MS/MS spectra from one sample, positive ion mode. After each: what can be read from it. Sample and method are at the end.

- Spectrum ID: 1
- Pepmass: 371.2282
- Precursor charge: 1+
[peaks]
229.1546/100 C11H21N2O3+;
70.0654/98 C4H8N+;
371.2288/92 C17H31N4O5+ precursor;
86.0965/68 C5H12N+;
84.0808/54 C5H10N+;
89.0597/53;
130.0862/49 C6H12NO2+;
116.0705/49 C5H10NO2+;
147.1128/42 C6H15N2O2+;
197.1285/41 C10H17N2O2+;
129.1022/38 C6H13N2O+;
133.0859/30;
230.1579/26;
72.0810/17 C4H10N+;
187.1082/16 C8H15N2O3+;
84.0444/11 C4H6NO+;
129.0659/11 C5H9N2O2+;
110.0713/9 C5H8N3+;
73.0286/8 C3H5O2+;
122.0962/5 C8H12N+;
71.0687/5;
142.0861/5 C7H12NO2+
Call: Ion formula probably C17H31N4O5+. (p = 0.59). Retention time: 39 s.

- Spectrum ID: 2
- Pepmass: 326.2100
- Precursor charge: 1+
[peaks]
70.0654/100 C4H8N+;
213.1233/91 C10H17N2O3+;
211.1442/33 C11H19N2O2+;
86.0965/33 C5H12N+;
183.1491/32 C10H19N2O+;
116.0705/21 C5H10NO2+;
89.0596/15;
84.0808/11 C5H10N+;
133.0859/9;
72.0810/9 C4H10N+;
120.0808/8 C8H10N+;
326.2077/8 C16H28N3O4+ precursor;
129.1022/7 C6H13N2O+;
110.0711/7 C5H8N3+;
98.0600/7 C5H8NO+;
136.0759/6 C8H10NO+;
87.0440/5 C4H7O2+;
126.0549/5 C6H8NO2+;
84.0445/5 C4H6NO+;
214.1281/4;
88.1121/4;
74.0602/3
Call: C16H28N3O4+; most likely C16H27N3O4 as [M+H]+. No structure assigned. (p = 0.75). Retention time: 38 s.
Possible structures for C16H27N3O4 [M+H]+ (probability): Ile-Pro-Pro, CCC(C)C(N)C(=O)N1CCCC1C(=O)N1CCCC1C(=O)O, p=0.18; Leu-Pro-Pro, CC(C)CC(N)C(=O)N1CCCC1C(=O)N1CCCC1C(=O)O, p=0.11; not listed, p=0.71

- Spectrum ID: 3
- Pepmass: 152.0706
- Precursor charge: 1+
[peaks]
107.0491/100 C7H7O+ (CH3NO lost);
152.0706/20 C8H10NO2+ precursor;
128.0192/7;
108.0523/4;
100.0243/4;
129.0202/3;
110.0348/3;
105.0033/3;
130.0165/2;
134.0600/2
Call: Composition C8H10NO2+; not identified further. A better scan would help confirm this. (p = 0.97). Retention time: 29 s.

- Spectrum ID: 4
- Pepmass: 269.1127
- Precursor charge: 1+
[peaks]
152.0567/100;
182.0812/78 C9H12NO3+ (C3H5NO2 lost);
153.0408/74;
269.1132/69 C12H17N2O5+ precursor;
137.0458/69;
60.0448/53 C2H6NO+;
136.0757/51 C8H10NO+;
165.0547/41 C9H9O3+;
223.1079/28 C11H15N2O3+ (CH2O2 lost);
241.1181/25 C11H17N2O4+ (CO lost);
110.0712/15;
84.0809/14 C5H10N+;
195.1128/14 C10H15N2O2+ (C2H2O3 lost);
70.0654/14 C4H8N+;
128.0706/13 C6H10NO2+;
120.0808/13 C8H10N+;
117.0545/12 C5H9O3+;
153.0602/11;
156.0767/10;
129.1023/10 C6H13N2O+;
86.0965/9 C5H12N+;
72.0810/8 C4H10N+
Call: Tentatively Ser-Tyr, NC(CO)C(=O)NC(Cc1ccc(O)cc1)C(=O)O or a related isomer (C12H16N2O5, [M+H]+). Class: Carboxylic acids and derivatives. (p = 0.65). Retention time: 28 s.
Possible structures for C12H16N2O5 [M+H]+ (probability): Ser-Tyr, NC(CO)C(=O)NC(Cc1ccc(O)cc1)C(=O)O, p=0.65; not listed, p=0.35

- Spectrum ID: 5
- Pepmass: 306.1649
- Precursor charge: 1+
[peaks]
114.0549/100 C5H8NO2+;
132.1018/86 C6H14NO2+;
86.0965/84 C5H12N+;
159.1127/24 C7H15N2O2+;
174.0386/19;
173.1284/12 C8H17N2O2+;
72.0810/11 C4H10N+;
187.1076/5 C8H15N2O3+;
129.1021/4 C6H13N2O+;
60.0447/3;
87.0998/3;
201.1236/3;
87.0553/3;
84.0808/2;
115.0584/2;
110.0713/2;
133.1051/2;
116.0705/2;
120.0654/2
Call: C12H24N3O6+; most likely C12H23N3O6 as [M+H]+. No structure assigned. A better scan would help confirm this. (p = 0.75). Retention time: 22 s.
Possible structures for C12H23N3O6 [M+H]+ (probability): Ser-Leu-Ser, CC(C)CC(NC(=O)C(N)CO)C(=O)NC(CO)C(=O)O, p=0.06; Ser-Ile-Ser, CCC(C)C(NC(=O)C(N)CO)C(=O)NC(CO)C(=O)O, p=0.05; not listed, p=0.89

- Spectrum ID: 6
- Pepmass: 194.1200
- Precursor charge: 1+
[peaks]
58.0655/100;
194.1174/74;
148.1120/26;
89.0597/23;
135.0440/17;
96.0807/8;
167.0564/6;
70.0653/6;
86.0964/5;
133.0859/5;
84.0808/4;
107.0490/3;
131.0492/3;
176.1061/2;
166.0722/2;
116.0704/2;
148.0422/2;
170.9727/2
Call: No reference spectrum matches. Candidate ion formulas, none certain: C8H20NO2S+ 0.66. If right, neutral C8H19NO2S, [M+H]+. If C8H20NO2S+: main product ions: 96.0807 C6H10N+, 86.0964 C5H12N+, 84.0808 C5H10N+, 70.0653 C4H8N+, 58.0655 C3H8N+. Retention time: 34 s.

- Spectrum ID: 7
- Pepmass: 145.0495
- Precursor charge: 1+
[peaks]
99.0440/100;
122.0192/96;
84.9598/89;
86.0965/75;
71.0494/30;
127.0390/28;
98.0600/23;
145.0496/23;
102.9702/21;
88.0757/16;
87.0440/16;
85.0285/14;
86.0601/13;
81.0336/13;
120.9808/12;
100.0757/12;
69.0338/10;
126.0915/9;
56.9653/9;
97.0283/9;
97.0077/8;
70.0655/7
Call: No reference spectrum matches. Formula: undetermined. Precursor loses H2O to 127.0390, CH2O2 to 99.0440, C2H4O2 to 85.0285, C2H2O3 to 71.0494. Low-mass fragments fit 127.0390 C6H7O3+, 87.0440 C4H7O2+, 85.0285 C4H5O2+, 81.0336 C5H5O+, 71.0494 C4H7O+, 69.0338 C4H5O+. Retention time: 39 s.

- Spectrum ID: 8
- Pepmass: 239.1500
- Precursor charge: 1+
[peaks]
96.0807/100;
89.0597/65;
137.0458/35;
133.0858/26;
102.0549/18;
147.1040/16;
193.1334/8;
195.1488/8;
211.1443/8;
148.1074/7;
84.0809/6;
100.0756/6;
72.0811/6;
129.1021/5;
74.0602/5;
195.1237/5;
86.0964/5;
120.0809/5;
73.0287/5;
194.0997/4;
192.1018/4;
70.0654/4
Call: Ion formula probably C10H23O6+. A better scan would help confirm this. Retention time: 39 s.

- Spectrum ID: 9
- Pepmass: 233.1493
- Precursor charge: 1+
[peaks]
74.0603/100 C3H8NO+;
86.0965/41 C5H12N+;
132.1019/27 C6H14NO2+;
187.1440/16 C9H19N2O2+ (CH2O2 lost);
233.1513/13 C10H21N2O4+ precursor;
185.0378/12;
56.0499/11 C3H6N+;
127.0324/10;
130.1226/9 C7H16NO+;
85.0285/7 C4H5O2+;
72.0810/6 C4H10N+;
215.1385/6 C10H19N2O3+ (H2O lost);
87.0998/6;
84.0808/5 C5H10N+;
155.0271/5;
70.0654/4 C4H8N+;
84.0444/4 C4H6NO+;
156.0767/4;
58.0656/4;
214.1076/4;
101.0710/3;
110.0710/3
Call: C10H21N2O4+; most likely C10H20N2O4 as [M+H]+. No structure assigned. Class: Carboxylic acids and derivatives. (p = 0.95). Retention time: 37 s.
Possible structures for C10H20N2O4 [M+H]+ (probability): Threonylleucine, CC(C)CC(NC(=O)C(N)C(C)O)C(=O)O, p=0.30; Thr-Ile, CCC(C)C(NC(=O)C(N)C(C)O)C(=O)O, p=0.10; not listed, p=0.60

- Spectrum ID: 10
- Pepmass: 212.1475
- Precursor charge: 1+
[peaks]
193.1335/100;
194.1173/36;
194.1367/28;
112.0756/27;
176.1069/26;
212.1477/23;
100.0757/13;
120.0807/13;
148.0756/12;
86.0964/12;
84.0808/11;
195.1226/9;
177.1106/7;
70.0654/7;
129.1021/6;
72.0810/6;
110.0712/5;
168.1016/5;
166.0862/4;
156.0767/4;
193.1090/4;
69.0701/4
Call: C11H19N2O2+; most likely C11H18N2O2 as [M+H]+. No structure assigned. What was isolated is the M+1 isotope of that ion. (p = 0.90). Retention time: 34 s.

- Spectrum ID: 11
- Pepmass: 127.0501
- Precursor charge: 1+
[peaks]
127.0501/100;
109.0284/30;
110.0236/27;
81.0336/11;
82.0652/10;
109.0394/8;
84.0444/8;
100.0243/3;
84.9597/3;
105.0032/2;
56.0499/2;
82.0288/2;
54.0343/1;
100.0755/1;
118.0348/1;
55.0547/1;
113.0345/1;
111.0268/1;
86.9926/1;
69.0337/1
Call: Likely Thymine, Cc1cnc(O)nc1O (C5H6N2O2, [M+H]+). Retention time: 26 s.

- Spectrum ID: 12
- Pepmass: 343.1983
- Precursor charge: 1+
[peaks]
86.0965/100 C5H12N+;
116.0706/92 C5H10NO2+;
70.0654/69 C4H8N+;
228.1342/29 C10H18N3O3+;
110.0713/29 C5H8N3+;
72.0810/26 C4H10N+;
183.1127/20 C9H15N2O2+;
84.0809/17 C5H10N+;
196.0602/17 C9H10NO4+;
231.0973/13 C9H15N2O5+;
183.1488/12 C10H19N2O+;
213.0871/11 C9H13N2O4+;
215.1391/11 C10H19N2O3+;
129.1021/10 C6H13N2O+;
211.1076/10 C10H15N2O3+;
230.1132/9 C9H16N3O4+;
84.0444/9 C4H6NO+;
112.1119/9 C7H14N+;
187.1078/9 C8H15N2O3+;
89.0598/9 C4H9O2+;
229.1182/8 C10H17N2O4+;
173.0923/8 C7H13N2O3+
Call: Tentatively Leu-Asn-Pro, CC(C)CC(N)C(=O)NC(CC(N)=O)C(=O)N1CCCC1C(=O)O or a related isomer (C15H26N4O5, [M+H]+). (p = 0.51). Retention time: 36 s.
Possible structures for C15H26N4O5 [M+H]+ (probability): Leu-Asn-Pro, CC(C)CC(N)C(=O)NC(CC(N)=O)C(=O)N1CCCC1C(=O)O, p=0.12; Ile-Asn-Pro, CCC(C)C(N)C(=O)NC(CC(N)=O)C(=O)N1CCCC1C(=O)O, p=0.06; not listed, p=0.82

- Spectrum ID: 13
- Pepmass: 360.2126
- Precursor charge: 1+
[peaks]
86.0965/100 C5H12N+;
185.1648/49 C10H21N2O+;
72.0810/40 C4H10N+;
213.1597/21 C11H21N2O2+;
129.1022/14 C6H13N2O+;
148.0604/12 C5H10NO4+;
84.0809/11 C5H10N+;
247.1287/6 C10H19N2O5+;
199.1805/6 C11H23N2O+;
261.1444/4 C11H21N2O5+ (C5H9NO lost);
70.0655/4 C4H8N+;
84.0445/4;
87.0998/3;
133.0608/3;
230.0774/3;
87.0553/3;
199.1441/3;
186.1679/3;
227.1754/3;
132.1021/3;
130.0499/3;
88.0393/3
Call: Tentatively Leu-Val-Glu, CC(C)CC(N)C(=O)NC(C(=O)NC(CCC(=O)O)C(=O)O)C(C)C or a related isomer (C16H29N3O6, [M+H]+). Class: Polypeptides. (p = 0.51). Retention time: 37 s.
Possible structures for C16H29N3O6 [M+H]+ (probability): Val-Ile-Glu, CCC(C)C(NC(=O)C(N)C(C)C)C(=O)NC(CCC(=O)O)C(=O)O, p=0.06; Leu-Val-Glu, CC(C)CC(N)C(=O)NC(C(=O)NC(CCC(=O)O)C(=O)O)C(C)C, p=0.04; Ile-Val-Glu, CCC(C)C(N)C(=O)NC(C(=O)NC(CCC(=O)O)C(=O)O)C(C)C, p=0.04; not listed, p=0.86

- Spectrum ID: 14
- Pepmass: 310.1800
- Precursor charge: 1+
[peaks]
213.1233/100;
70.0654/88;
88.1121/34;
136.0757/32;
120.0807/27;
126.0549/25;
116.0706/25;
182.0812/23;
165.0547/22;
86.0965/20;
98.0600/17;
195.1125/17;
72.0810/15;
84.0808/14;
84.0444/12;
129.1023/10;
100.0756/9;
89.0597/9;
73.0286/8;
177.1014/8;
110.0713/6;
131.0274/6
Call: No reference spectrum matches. Formula: undetermined. Low-mass fragments fit 136.0757 C8H10NO+, 129.1023 C6H13N2O+, 120.0807 C8H10N+, 116.0706 C5H10NO2+, 89.0597 C4H9O2+, 88.1121 C5H14N+, 86.0965 C5H12N+, 84.0808 C5H10N+, 84.0444 C4H6NO+, 73.0286 C3H5O2+, 72.0810 C4H10N+, 70.0654 C4H8N+. Often a marker: 136.0757 (tyrosine immonium), 120.0807 (phenylalanine immonium), 86.0965 (leucine or isoleucine immonium); isomers are possible. Retention time: 32 s.

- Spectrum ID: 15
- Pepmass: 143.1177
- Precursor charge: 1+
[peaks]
86.0965/100 C5H12N+ (C2H3NO lost);
84.9598/60;
98.0600/17 C5H8NO+ (C2H7N lost);
102.9702/14;
75.0555/13 C2H7N2O+ (C5H8 lost);
69.0702/13 C5H9+ (C2H6N2O lost);
84.0445/10 C4H6NO+ (C3H9N lost);
100.0756/10 C5H10NO+ (C2H5N lost);
120.9808/7;
98.0964/7 C6H12N+ (CH3NO lost);
120.0236/6;
70.0654/6 C4H8N+ (C3H7NO lost);
143.1175/5 C7H15N2O+ precursor;
126.0912/5 C7H12NO+ (NH3 lost);
96.0807/4 C6H10N+ (CH5NO lost);
124.0758/4;
97.0396/3;
56.9652/3;
87.0995/3;
126.0372/3;
125.0235/3;
97.0648/3
Call: Ion formula probably C7H15N2O+. (p = 0.81). Retention time: 30 s.

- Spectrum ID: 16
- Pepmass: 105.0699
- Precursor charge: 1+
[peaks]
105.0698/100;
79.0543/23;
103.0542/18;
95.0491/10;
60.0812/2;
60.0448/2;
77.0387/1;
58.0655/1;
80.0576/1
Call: Composition C8H9+; not identified further. Retention time: 36 s.

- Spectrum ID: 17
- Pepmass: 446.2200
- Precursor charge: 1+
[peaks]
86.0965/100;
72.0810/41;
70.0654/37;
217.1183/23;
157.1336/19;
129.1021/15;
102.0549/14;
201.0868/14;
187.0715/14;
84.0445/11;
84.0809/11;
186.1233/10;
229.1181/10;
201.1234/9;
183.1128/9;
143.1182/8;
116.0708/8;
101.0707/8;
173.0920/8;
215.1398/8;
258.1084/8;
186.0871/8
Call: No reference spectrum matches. Formula: undetermined. Low-mass fragments fit 173.0920 C7H13N2O3+, 157.1336 C8H17N2O+, 143.1182 C7H15N2O+, 116.0708 C5H10NO2+, 102.0549 C4H8NO2+, 101.0707 C4H9N2O+, 86.0965 C5H12N+, 84.0809 C5H10N+, 84.0445 C4H6NO+, 72.0810 C4H10N+, 70.0654 C4H8N+. Often a marker: 86.0965 (leucine or isoleucine immonium), 70.0654 (proline immonium); isomers are possible. Retention time: 35 s.

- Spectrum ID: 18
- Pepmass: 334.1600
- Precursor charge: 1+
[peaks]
173.1284/100 C8H17N2O2+;
86.0965/78 C5H12N+;
187.1441/40 C9H19N2O2+;
189.0869/35 C7H13N2O4+;
217.0820/32 C8H13N2O5+;
201.1233/29 C9H17N2O3+;
60.0448/29 C2H6NO+;
120.0807/17 C8H10N+;
88.1121/16 C5H14N+;
171.0764/15 C7H11N2O3+;
87.0553/14 C3H7N2O+;
215.1393/12 C10H19N2O3+;
74.0602/12 C3H8NO+;
154.0498/11 C7H8NO3+;
126.0549/11 C6H8NO2+;
72.0810/11 C4H10N+;
166.0864/10 C9H12NO2+;
84.0809/10 C5H10N+;
118.0862/9 C5H12NO2+;
157.0608/9 C6H9N2O3+;
229.1183/7 C10H17N2O4+;
84.0444/7 C4H6NO+
Call: C13H24N3O7+; most likely C13H23N3O7 as [M+H]+. No structure assigned. Class: Polypeptides. (p = 0.96). Retention time: 28 s.
Possible structures for C13H23N3O7 [M+H]+ (probability): Ser-Leu-Asp, CC(C)CC(NC(=O)C(N)CO)C(=O)NC(CC(=O)O)C(=O)O, p=0.11; Ser-Ile-Asp, CCC(C)C(NC(=O)C(N)CO)C(=O)NC(CC(=O)O)C(=O)O, p=0.03; not listed, p=0.86

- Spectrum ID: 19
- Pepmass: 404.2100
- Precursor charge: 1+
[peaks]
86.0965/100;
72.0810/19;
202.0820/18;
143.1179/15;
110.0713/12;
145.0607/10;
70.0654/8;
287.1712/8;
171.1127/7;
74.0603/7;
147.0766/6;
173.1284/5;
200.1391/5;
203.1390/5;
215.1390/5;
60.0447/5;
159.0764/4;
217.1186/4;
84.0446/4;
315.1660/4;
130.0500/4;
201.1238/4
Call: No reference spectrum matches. Formula: undetermined. Low-mass fragments fit 147.0766 C5H11N2O3+, 145.0607 C5H9N2O3+, 143.1179 C7H15N2O+, 86.0965 C5H12N+, 74.0603 C3H8NO+, 72.0810 C4H10N+, 70.0654 C4H8N+. Often a marker: 86.0965 (leucine or isoleucine immonium); isomers are possible. Retention time: 34 s.

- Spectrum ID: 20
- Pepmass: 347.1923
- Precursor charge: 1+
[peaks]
86.0965/100 C5H12N+;
185.1647/31 C10H21N2O+;
72.0810/31 C4H10N+;
60.0448/17 C2H6NO+;
173.1284/17 C8H17N2O2+;
216.0979/16 C8H14N3O4+;
105.0658/16 C3H9N2O2+;
200.1390/12 C9H18N3O2+;
213.1596/11 C11H21N2O2+;
201.1233/10 C9H17N2O3+;
74.0603/8 C3H8NO+;
87.0997/6;
189.0869/6 C7H13N2O4+;
188.1028/6 C7H14N3O3+;
186.1685/6;
171.0761/6 C7H11N2O3+;
181.0609/5 C8H9N2O3+;
87.0553/5 C3H7N2O+;
70.0654/5 C4H8N+;
329.1813/5 C14H25N4O5+ (H2O lost);
217.0819/5 C8H13N2O5+;
183.1124/5 C9H15N2O2+
Call: Tentatively Ser-Gln-Ile, CCC(C)C(NC(=O)C(CCC(N)=O)NC(=O)C(N)CO)C(=O)O or a related isomer (C14H26N4O6, [M+H]+). (p = 0.51). Retention time: 33 s.
Possible structures for C14H26N4O6 [M+H]+ (probability): Ser-Gln-Ile, CCC(C)C(NC(=O)C(CCC(N)=O)NC(=O)C(N)CO)C(=O)O, p=0.12; Gln-Ser-Ile, CCC(C)C(NC(=O)C(CO)NC(=O)C(N)CCC(N)=O)C(=O)O, p=0.05; Ser-Gln-Leu, CC(C)CC(NC(=O)C(CCC(N)=O)NC(=O)C(N)CO)C(=O)O, p=0.04; Gln-Ser-Leu, CC(C)CC(NC(=O)C(CO)NC(=O)C(N)CCC(N)=O)C(=O)O, p=0.03; not listed, p=0.76

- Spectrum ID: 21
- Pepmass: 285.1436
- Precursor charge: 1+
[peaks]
285.1440/100 C13H21N2O5+ precursor;
152.0568/38;
197.0920/31 C9H13N2O3+ (C4H8O2 lost);
241.0819/18 C10H13N2O5+ (C3H8 lost);
153.0410/15;
270.1207/15 C12H18N2O5+•;
226.1313/14 C11H18N2O3+•;
70.0654/10 C4H8N+;
116.0706/5 C5H10NO2+;
88.1121/4 C5H14N+;
141.1023/4 C7H13N2O+;
153.0610/3;
86.0964/3 C5H12N+;
169.0972/3 C8H13N2O2+;
72.0811/3 C4H10N+;
84.0809/3 C5H10N+;
239.1024/3 C11H15N2O4+ (C2H6O lost);
206.1174/2 C12H16NO2+ (CH5NO3 lost);
261.9818/2;
110.0712/2;
195.1125/2 C10H15N2O2+ (C3H6O3 lost);
223.1438/2 C12H19N2O2+ (CH2O3 lost)
Call: Likely Palythene, CC=CNC1=C(OC)C(=NCC(=O)O)CC(O)(CO)C1 (C13H20N2O5, [M+H]+). Class: Carboxylic acids and derivatives. (p = 0.78). Retention time: 27 s.
Possible structures for C13H20N2O5 [M+H]+ (probability): Palythene, CC=CNC1=C(OC)C(=NCC(=O)O)CC(O)(CO)C1, p=0.78; not listed, p=0.22

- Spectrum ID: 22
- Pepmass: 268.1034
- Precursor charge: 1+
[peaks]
136.0618/100 C5H6N5+ protonated adenine;
137.0457/68 C5H5N4O+;
152.0567/40 C5H6N5O+;
86.0964/12;
132.1019/10;
268.1035/9 C10H14N5O4+ precursor
Call: Likely Adenosine, Nc1ncnc2c1ncn2C1OC(CO)C(O)C1O (C10H13N5O4, [M+H]+). Class: Purine nucleosides. (p = 0.79). Retention time: 22 s.
Possible structures for C10H13N5O4 [M+H]+ (probability): Adenosine, Nc1ncnc2c1ncn2C1OC(CO)C(O)C1O, p=0.79; not listed, p=0.21

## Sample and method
Source given for the study: environmental samples
Acquired on: Q Exactive
Preparation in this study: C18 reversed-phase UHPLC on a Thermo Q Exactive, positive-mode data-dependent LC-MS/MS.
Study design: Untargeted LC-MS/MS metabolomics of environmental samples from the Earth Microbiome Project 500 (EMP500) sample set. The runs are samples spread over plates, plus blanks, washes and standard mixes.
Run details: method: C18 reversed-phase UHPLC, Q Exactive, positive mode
Dataset: EMP 500 Metabolomics
Keywords: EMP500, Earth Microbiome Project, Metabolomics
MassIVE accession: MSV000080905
